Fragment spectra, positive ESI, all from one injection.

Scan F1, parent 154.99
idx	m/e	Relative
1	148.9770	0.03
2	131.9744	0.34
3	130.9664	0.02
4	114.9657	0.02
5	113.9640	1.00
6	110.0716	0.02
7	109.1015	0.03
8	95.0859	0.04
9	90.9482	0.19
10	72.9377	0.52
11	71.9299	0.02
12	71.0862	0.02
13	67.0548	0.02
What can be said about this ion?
Likely inorganic or metal-containing ion. (p = 0.80). Elutes at 3.3 min.

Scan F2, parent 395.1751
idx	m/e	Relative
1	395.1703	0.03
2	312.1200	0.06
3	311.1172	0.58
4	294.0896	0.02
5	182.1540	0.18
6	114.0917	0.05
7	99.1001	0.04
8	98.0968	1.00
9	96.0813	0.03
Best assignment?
Low-mass fragments fit 114.0917 C6H12NO+, 98.0968 C6H12N+. Elutes at 3.3 min.

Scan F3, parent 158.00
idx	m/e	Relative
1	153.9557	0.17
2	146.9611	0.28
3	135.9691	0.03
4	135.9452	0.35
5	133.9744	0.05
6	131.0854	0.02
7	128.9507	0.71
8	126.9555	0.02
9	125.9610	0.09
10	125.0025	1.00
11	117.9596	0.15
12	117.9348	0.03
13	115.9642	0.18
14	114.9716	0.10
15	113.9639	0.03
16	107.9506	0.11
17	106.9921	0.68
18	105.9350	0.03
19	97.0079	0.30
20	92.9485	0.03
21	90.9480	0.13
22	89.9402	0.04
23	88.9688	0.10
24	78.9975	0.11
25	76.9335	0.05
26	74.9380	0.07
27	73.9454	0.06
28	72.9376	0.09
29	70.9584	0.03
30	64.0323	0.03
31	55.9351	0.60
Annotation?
Likely inorganic or metal-containing ion. (p = 0.80). Elutes at 3.4 min.

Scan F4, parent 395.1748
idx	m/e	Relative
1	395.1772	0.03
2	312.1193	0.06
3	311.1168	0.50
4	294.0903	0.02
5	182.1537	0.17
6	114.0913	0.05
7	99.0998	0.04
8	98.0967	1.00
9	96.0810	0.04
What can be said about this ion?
Low-mass fragments fit 98.0967 C6H12N+. Elutes at 3.3 min.

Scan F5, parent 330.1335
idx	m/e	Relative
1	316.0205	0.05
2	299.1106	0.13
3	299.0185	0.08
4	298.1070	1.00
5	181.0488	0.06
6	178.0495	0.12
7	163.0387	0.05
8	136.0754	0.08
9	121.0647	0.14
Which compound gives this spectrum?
No annotation. Elutes at 3.4 min.

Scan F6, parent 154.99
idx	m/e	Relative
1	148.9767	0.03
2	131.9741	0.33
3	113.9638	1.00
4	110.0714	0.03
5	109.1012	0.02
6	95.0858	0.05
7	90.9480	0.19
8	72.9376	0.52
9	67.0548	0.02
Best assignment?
Likely inorganic or metal-containing ion. (p = 0.80). Elutes at 3.2 min.

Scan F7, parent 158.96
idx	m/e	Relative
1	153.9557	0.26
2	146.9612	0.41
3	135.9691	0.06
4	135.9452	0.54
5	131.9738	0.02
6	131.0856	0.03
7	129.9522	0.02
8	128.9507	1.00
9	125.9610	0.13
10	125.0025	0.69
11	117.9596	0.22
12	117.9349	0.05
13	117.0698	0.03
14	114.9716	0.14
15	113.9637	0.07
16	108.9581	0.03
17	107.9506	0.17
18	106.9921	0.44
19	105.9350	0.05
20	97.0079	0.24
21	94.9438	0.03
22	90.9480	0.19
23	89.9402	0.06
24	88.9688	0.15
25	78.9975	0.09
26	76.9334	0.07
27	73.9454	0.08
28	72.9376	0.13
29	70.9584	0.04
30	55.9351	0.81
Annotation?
Likely inorganic or metal-containing ion. (p = 0.80). Elutes at 3.3 min.

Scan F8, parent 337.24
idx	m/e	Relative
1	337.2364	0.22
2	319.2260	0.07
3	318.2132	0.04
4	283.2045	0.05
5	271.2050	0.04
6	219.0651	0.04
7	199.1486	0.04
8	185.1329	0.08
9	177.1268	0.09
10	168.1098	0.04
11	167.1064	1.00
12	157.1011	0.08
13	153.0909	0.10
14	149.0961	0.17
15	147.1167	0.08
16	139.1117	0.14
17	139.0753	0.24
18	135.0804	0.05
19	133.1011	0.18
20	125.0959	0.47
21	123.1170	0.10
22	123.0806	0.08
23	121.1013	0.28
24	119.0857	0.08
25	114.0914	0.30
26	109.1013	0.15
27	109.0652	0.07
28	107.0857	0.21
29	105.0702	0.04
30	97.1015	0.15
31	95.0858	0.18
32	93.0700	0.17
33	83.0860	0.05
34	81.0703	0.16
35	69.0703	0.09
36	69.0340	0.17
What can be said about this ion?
Low-mass fragments fit 123.0806 C8H11O+, 119.0857 C9H11+, 114.0914 C6H12NO+, 109.1013 C8H13+, 109.0652 C7H9O+, 107.0857 C8H11+, 97.1015 C7H13+, 95.0858 C7H11+, 93.0700 C7H9+, 81.0703 C6H9+, 69.0703 C5H9+, 69.0340 C4H5O+. Elutes at 3.4 min.

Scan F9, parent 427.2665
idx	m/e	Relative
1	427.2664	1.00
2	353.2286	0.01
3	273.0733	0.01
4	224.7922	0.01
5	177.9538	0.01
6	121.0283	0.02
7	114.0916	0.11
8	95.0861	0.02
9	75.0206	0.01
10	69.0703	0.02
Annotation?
Low-mass fragments fit 114.0916 C6H12NO+, 95.0861 C7H11+, 69.0703 C5H9+. Elutes at 3.4 min.

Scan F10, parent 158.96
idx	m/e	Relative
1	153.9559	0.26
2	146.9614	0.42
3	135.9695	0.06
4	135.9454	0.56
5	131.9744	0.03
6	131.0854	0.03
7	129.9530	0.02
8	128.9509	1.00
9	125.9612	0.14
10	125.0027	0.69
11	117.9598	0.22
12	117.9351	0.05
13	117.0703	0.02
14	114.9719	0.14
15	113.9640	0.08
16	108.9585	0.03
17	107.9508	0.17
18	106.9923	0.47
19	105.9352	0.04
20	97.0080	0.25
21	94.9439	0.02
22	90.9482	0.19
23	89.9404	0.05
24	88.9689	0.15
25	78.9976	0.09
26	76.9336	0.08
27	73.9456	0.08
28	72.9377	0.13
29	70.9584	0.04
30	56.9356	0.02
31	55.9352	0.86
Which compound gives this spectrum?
Likely inorganic or metal-containing ion. (p = 0.80). Elutes at 3.3 min.

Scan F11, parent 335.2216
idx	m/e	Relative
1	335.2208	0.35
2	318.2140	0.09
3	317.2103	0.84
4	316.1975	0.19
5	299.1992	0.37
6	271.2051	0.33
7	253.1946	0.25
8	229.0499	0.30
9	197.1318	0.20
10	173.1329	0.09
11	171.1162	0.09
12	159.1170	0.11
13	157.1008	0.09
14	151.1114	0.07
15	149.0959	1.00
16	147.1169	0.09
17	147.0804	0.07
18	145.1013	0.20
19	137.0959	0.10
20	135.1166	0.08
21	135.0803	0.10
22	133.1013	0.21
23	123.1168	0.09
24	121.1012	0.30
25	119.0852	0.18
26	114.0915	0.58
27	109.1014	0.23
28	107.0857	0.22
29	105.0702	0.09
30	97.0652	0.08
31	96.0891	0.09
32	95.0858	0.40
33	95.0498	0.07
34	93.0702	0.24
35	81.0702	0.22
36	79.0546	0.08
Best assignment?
Low-mass fragments fit 173.1329 C13H17+, 159.1170 C12H15+, 157.1008 C12H13+, 145.1013 C11H13+, 119.0852 C9H11+, 114.0915 C6H12NO+, 109.1014 C8H13+, 107.0857 C8H11+, 105.0702 C8H9+, 97.0652 C6H9O+, 95.0858 C7H11+, 95.0498 C6H7O+, 93.0702 C7H9+, 81.0702 C6H9+, 79.0546 C6H7+. Elutes at 3.4 min.

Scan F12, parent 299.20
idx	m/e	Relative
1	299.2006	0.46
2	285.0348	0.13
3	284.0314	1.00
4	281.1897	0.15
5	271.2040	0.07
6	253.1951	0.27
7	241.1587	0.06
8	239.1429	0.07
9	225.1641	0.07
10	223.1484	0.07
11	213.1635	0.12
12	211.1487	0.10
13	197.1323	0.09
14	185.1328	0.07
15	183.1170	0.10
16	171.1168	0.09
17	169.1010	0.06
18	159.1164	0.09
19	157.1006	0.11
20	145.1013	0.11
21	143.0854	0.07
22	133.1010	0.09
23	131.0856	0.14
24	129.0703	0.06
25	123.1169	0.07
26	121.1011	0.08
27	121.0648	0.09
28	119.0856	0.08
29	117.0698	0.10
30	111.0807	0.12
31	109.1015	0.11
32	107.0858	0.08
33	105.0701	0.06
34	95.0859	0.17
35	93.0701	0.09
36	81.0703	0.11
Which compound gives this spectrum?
Low-mass fragments fit 171.1168 C13H15+, 169.1010 C13H13+, 159.1164 C12H15+, 145.1013 C11H13+, 143.0854 C11H11+, 131.0856 C10H11+, 129.0703 C10H9+, 121.0648 C8H9O+, 119.0856 C9H11+, 117.0698 C9H9+, 111.0807 C7H11O+, 109.1015 C8H13+, 107.0858 C8H11+, 105.0701 C8H9+, 95.0859 C7H11+, 93.0701 C7H9+, 81.0703 C6H9+. Elutes at 3.3 min.

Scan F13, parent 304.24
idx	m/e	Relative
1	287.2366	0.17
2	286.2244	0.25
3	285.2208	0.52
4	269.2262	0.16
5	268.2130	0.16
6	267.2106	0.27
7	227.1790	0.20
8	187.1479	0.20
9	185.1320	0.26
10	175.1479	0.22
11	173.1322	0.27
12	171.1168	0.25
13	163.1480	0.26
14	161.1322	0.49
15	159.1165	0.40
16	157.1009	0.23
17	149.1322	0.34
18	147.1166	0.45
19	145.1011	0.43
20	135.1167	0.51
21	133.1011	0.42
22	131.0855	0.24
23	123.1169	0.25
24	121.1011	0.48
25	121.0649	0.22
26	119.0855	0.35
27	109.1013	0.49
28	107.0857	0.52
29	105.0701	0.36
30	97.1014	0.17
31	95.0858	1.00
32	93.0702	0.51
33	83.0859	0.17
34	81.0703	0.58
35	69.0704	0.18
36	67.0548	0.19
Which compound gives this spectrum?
Low-mass fragments fit 173.1322 C13H17+, 171.1168 C13H15+, 163.1480 C12H19+, 161.1322 C12H17+, 157.1009 C12H13+, 149.1322 C11H17+, 145.1011 C11H13+, 131.0855 C10H11+, 121.0649 C8H9O+, 119.0855 C9H11+, 109.1013 C8H13+, 107.0857 C8H11+, 105.0701 C8H9+, 97.1014 C7H13+, 95.0858 C7H11+, 93.0702 C7H9+, 83.0859 C6H11+, 81.0703 C6H9+, 69.0704 C5H9+, 67.0548 C5H7+. Elutes at 3.4 min.

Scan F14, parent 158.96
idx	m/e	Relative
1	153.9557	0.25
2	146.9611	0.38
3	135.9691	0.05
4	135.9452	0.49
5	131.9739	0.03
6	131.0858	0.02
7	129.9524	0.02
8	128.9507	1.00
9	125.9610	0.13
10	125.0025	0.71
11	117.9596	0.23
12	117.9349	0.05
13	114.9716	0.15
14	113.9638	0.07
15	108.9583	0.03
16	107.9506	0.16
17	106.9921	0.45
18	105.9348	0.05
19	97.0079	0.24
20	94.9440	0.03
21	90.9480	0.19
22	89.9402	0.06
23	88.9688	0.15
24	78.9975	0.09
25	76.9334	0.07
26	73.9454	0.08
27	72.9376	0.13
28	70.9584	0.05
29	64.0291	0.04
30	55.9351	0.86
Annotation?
Likely inorganic or metal-containing ion. (p = 0.80). Elutes at 3.2 min.

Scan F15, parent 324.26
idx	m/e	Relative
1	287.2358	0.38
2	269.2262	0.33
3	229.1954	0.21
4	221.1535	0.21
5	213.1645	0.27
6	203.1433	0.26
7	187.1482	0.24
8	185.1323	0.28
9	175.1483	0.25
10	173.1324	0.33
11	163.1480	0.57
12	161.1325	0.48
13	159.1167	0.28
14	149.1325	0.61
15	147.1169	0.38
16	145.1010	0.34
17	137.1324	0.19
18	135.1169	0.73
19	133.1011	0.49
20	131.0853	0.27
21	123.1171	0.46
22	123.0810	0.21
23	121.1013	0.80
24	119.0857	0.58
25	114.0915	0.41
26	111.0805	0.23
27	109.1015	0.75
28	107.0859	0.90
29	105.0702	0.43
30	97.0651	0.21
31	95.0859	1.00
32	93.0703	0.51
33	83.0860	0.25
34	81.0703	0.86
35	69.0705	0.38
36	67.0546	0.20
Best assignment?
Low-mass fragments fit 123.0810 C8H11O+, 119.0857 C9H11+, 114.0915 C6H12NO+, 111.0805 C7H11O+, 109.1015 C8H13+, 107.0859 C8H11+, 105.0702 C8H9+, 97.0651 C6H9O+, 95.0859 C7H11+, 93.0703 C7H9+, 83.0860 C6H11+, 81.0703 C6H9+, 69.0705 C5H9+, 67.0546 C5H7+. Elutes at 3.3 min.

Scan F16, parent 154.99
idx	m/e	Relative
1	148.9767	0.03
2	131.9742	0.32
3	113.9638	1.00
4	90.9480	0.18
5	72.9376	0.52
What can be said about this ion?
Likely inorganic or metal-containing ion. (p = 0.80). Elutes at 3.3 min.

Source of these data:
Species: Euphorbiaceae
MS platform: Q-Exactive Plus
Preparation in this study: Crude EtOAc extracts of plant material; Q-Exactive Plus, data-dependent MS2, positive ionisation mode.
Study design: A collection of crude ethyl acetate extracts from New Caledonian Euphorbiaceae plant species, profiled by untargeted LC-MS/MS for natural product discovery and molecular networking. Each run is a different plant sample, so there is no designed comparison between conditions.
Extract: ethyl acetate
Setting: New Caledonia
Material: plant crude extract
Method: Q-Exactive Plus, ddMS2, positive mode
Data set: New Caledonian Euphorbiaceae part1
